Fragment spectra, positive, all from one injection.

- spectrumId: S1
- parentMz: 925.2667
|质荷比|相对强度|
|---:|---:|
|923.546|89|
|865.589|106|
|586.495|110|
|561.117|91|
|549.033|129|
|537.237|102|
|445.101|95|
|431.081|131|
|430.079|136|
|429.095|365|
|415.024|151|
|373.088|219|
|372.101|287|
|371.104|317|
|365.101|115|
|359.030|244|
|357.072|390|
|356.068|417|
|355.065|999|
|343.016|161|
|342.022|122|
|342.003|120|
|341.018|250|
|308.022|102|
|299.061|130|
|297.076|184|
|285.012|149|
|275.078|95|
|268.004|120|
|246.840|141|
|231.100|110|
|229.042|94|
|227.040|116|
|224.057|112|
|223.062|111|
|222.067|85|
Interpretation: Likely siloxane background ion. This scan alone may not settle the call. Confidence 0.93. tR 10.0 min.

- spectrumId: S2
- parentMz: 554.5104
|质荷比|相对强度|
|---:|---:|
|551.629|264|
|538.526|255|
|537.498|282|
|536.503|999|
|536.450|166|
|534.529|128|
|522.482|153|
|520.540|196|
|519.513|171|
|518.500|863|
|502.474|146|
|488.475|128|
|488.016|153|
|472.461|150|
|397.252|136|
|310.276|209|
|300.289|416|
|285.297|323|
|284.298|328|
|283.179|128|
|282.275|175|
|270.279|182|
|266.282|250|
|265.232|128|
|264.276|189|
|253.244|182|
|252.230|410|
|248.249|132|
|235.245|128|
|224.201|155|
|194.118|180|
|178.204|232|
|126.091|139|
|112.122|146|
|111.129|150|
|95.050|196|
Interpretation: Likely the lipid Cer 34:1;O3 (C34H67NO4, [M+H]+). Some main peaks are unassigned, so the spectrum may be mixed. tR 9.6 min.

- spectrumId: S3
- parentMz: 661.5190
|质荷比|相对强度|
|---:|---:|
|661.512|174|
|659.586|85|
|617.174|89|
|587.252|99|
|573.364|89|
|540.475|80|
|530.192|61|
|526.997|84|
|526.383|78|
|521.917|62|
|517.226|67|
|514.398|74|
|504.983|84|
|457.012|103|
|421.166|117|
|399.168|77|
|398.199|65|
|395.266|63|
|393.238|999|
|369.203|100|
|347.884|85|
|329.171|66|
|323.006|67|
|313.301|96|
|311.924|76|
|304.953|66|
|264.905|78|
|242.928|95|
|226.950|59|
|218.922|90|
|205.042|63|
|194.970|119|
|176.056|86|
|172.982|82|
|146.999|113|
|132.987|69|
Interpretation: Tentative formulas, best first: C37H74O7P+ (score 0.15, explains 42%). tR 11.7 min.

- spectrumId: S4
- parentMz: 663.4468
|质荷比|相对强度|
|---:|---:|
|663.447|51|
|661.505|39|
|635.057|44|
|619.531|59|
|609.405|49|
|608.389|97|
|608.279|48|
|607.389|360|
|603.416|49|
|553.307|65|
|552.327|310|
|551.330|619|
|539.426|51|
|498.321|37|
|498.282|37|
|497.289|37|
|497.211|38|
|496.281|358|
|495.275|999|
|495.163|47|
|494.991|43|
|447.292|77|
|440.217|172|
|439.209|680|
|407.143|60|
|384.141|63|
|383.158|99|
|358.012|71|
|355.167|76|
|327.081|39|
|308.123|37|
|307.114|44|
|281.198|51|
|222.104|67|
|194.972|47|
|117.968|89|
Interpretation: Composition C42H64O4P+; not identified further. This scan alone may not settle the call. Some main peaks are unassigned, so the spectrum may be mixed. tR 10.3 min.

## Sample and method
Source: Oculina patagonica
MS platform: maXis
Treatment: uninfected control
Method: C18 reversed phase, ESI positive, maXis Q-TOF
Material: coral tissue
Setting: 28 °C
Title: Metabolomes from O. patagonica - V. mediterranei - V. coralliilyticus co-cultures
